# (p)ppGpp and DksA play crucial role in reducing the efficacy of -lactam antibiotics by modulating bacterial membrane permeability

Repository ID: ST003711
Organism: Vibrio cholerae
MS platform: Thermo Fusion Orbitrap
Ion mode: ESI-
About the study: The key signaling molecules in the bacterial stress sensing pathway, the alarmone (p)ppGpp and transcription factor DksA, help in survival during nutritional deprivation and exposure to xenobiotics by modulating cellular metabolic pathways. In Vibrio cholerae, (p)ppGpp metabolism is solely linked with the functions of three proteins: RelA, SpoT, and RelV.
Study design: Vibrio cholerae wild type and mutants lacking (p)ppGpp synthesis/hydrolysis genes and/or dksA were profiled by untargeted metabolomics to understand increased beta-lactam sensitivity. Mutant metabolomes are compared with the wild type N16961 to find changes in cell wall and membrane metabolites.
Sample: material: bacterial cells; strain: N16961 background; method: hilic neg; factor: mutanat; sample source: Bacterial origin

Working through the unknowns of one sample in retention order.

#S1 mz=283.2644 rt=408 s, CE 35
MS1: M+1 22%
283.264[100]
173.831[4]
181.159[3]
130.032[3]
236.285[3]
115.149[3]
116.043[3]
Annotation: Tentative composition C18H35O2-.

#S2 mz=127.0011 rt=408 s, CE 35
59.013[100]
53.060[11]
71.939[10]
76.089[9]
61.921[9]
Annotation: Tentative composition C3H4NaO4-. Another ion of the same compound would help confirm this.
Peaks:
  59.013 = C2H3O2- (CHNaO2 lost)

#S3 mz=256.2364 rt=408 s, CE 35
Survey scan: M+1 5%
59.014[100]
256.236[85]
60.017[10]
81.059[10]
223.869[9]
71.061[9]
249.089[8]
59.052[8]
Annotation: Ion C16H31O2-, likely [M-H]- of C16H32O2; structure open. What was isolated is the M+1 isotope of that ion.

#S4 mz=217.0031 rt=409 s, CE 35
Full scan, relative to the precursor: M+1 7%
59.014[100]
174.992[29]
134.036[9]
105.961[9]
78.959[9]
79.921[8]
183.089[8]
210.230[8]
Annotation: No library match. Candidate ion formulas, none certain: C4H11O6P2-, score 0.11. Precursor loses C2H2O to 174.992.

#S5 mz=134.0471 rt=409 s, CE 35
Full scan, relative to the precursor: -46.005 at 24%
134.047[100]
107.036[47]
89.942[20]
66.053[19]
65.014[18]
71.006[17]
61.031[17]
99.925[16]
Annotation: The ion is C5H4N5-.

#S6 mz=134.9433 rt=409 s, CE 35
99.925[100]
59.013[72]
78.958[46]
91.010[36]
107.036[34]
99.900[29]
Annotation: Likely inorganic or metal-containing ion. This scan alone may not settle the call. The spectrum may be mixed.

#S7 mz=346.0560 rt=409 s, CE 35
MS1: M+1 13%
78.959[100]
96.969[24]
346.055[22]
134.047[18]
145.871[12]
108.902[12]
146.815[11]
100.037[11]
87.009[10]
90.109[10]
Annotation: Ion C10H13N5O7P-, likely [M-H]- of C10H14N5O7P; structure open. This scan alone may not settle the call.
Peaks:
  78.959 = O3P-
  96.969 = H2O4P-
  134.047 = C5H4N5-
  346.055 = C10H13N5O7P- (precursor)
Chance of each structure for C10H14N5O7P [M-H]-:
  adenosine 5'-monophosphate, Nc1ncnc2c1ncn2C1OC(COP(=O)(O)O)C(O)C1O (21%)
  2'-Deoxyguanosine 5'-monophosphate, Nc1nc(O)c2ncn(C3CC(O)C(COP(=O)(O)O)O3)c2n1 (7%)
  Zidovudine monophosphate, Cc1cn(C2CC(N=[N+]=[N-])C(COP(=O)(O)O)O2)c(=O)nc1O (6%)
  none of these (66%)

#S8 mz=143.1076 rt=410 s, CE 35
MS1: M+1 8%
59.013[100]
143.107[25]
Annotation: Ion C8H15O2-, likely [M-H]- of C8H16O2; structure open.
Peaks:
  59.013 = C2H3O2- (C6H12 lost)
  143.107 = C8H15O2- (precursor)
Chance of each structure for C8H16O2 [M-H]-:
  octanoate, CCCCCCCC(=O)O (27%)
  Hexyl acetate, CCCCCCOC(C)=O (6%)
  none of these (67%)

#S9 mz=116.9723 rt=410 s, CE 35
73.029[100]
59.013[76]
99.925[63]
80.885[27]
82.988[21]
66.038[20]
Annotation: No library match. Formula: undetermined.

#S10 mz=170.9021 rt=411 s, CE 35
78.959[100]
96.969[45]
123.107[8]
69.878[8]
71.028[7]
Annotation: Likely inorganic or metal-containing ion. The spectrum may be mixed.

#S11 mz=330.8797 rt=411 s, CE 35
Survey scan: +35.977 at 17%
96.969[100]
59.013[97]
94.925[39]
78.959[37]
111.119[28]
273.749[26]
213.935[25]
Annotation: Likely inorganic or metal-containing ion.

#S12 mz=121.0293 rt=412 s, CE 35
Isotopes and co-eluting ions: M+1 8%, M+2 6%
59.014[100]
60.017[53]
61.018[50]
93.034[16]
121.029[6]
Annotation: Ion C7H5O2-, likely [M-H]- of C7H6O2; structure open.

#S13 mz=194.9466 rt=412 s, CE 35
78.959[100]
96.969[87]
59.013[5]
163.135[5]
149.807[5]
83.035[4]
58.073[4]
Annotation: Probably not a sample metabolite as such: salt cluster ion, C2H5O6PK-.

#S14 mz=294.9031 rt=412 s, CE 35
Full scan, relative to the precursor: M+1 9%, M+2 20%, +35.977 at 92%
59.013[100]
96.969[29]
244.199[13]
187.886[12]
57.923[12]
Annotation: Probably not a sample metabolite as such: salt cluster ion, C4H6O8ClK2-. This scan alone may not settle the call.

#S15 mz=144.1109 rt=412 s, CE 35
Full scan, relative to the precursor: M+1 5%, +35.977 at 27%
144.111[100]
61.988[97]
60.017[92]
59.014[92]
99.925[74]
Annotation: The ion is C8H15O2-. What was isolated is the M+1 isotope of that ion.

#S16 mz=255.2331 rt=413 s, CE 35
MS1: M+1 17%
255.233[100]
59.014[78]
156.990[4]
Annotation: The ion is C16H31O2-. This scan alone may not settle the call.
Peaks:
  59.014 = C2H3O2-
  255.233 = C16H31O2- (precursor)
Chance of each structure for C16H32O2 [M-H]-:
  tetradecan-2-yl acetate, CCCCCCCCCCCCC(C)OC(C)=O (8%)
  Tetradecyl acetate, CCCCCCCCCCCCCCOC(C)=O (6%)
  tetradecan-6-yl acetate, CCCCCCCCC(CCCCC)OC(C)=O (5%)
  tetradecan-7-yl acetate, CCCCCCCC(CCCCCC)OC(C)=O (5%)
  none of these (76%)

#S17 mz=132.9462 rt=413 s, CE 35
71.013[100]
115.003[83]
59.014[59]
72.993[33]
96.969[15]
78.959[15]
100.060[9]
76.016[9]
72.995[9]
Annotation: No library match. Formula: undetermined. The spectrum may be mixed.

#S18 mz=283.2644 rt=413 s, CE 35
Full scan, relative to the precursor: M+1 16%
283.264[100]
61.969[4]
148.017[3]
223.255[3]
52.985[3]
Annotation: Tentative composition C18H35O2-.

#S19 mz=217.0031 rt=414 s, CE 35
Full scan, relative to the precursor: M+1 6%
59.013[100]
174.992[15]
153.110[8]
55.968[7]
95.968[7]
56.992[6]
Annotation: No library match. Candidate ion formulas, none certain: C4H11O6P2-, score 0.16. Precursor loses C2H2O to 174.992.
